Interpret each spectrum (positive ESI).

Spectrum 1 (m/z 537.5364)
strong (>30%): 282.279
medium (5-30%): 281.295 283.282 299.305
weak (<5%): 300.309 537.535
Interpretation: Tentatively N-[2-(hexadecanoylamino)ethyl]hexadecanamide, CCCCCCCCCCCCCCCC(=O)NCCNC(=O)CCCCCCCCCCCCCCC or a related isomer (C34H68N2O2, [M+H]+). Class: Fatty Acyls. Estimated probability 0.68. RT 11.5 min.
Assigned peaks: 281.295 = C18H37N2+; 282.279 = C18H36NO+; 299.305 = C18H39N2O+; 537.535 = precursor
Ranked candidates for C34H68N2O2 [M+H]+: N-[2-(hexadecanoylamino)ethyl]hexadecanamide, CCCCCCCCCCCCCCCC(=O)NCCNC(=O)CCCCCCCCCCCCCCC: 0.68; other: 0.32

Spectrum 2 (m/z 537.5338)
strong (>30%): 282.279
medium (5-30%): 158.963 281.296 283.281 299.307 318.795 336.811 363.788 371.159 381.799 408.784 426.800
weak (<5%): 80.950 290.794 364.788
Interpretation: Tentatively N-[2-(hexadecanoylamino)ethyl]hexadecanamide, CCCCCCCCCCCCCCCC(=O)NCCNC(=O)CCCCCCCCCCCCCCC or a related isomer (C34H68N2O2, [M+H]+). Class: Fatty Acyls. Estimated probability 0.69. RT 12.1 min.
Assigned peaks: 281.296 = C18H37N2+; 282.279 = C18H36NO+; 299.307 = C18H39N2O+
Ranked candidates for C34H68N2O2 [M+H]+: N-[2-(hexadecanoylamino)ethyl]hexadecanamide, CCCCCCCCCCCCCCCC(=O)NCCNC(=O)CCCCCCCCCCCCCCC: 0.69; other: 0.31

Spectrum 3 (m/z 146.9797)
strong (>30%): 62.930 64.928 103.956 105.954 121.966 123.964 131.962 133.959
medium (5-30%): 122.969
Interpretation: Reads as inorganic or metal-containing ion. Estimated probability 0.80. RT 12.1 min.

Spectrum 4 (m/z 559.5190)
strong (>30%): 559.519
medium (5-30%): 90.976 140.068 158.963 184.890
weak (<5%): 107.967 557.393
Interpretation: Reads as inorganic or metal-containing ion. This scan alone may not settle the call. Estimated probability 0.77. RT 12.0 min.

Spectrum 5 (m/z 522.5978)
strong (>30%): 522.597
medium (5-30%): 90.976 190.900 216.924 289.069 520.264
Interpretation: Best ion formula, uncertain: C36H76N+. RT 11.9 min.

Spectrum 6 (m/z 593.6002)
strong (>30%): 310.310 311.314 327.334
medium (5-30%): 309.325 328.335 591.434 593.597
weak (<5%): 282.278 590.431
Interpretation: Likely CCCCCCCCCCCCCCCCCC(=O)NCCNC(=O)CCCCCCCCCCCCCCCCC or a close isomer (C38H76N2O2, [M+H]+). Class: Fatty Acyls. Estimated probability 0.75. RT 11.9 min.
Assigned peaks: 309.325 = C20H41N2+; 310.310 = C20H40NO+; 327.334 = C20H43N2O+; 593.597 = precursor
Ranked candidates for C38H76N2O2 [M+H]+: CCCCCCCCCCCCCCCCCC(=O)NCCNC(=O)CCCCCCCCCCCCCCCCC: 0.75; other: 0.25

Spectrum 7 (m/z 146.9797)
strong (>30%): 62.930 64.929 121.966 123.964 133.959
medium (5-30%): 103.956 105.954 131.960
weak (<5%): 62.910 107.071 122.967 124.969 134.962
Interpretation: Reads as inorganic or metal-containing ion. Estimated probability 0.80. RT 12.1 min.

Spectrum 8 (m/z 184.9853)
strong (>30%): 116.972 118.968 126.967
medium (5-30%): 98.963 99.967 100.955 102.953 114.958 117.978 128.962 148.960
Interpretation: Reads as inorganic or metal-containing ion. Estimated probability 0.80. RT 11.2 min.

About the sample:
Organism: Acinonyx jubatus
MS platform: maXis
Preparation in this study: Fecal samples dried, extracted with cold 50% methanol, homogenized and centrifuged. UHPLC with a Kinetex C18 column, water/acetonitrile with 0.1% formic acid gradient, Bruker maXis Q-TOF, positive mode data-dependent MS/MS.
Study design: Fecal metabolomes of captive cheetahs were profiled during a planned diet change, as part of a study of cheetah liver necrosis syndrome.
Run details: extract: 50% methanol; treatment: diet transition phase 3; material: feces; method: C18 UHPLC, maXis Q-TOF, positive mode
Dataset: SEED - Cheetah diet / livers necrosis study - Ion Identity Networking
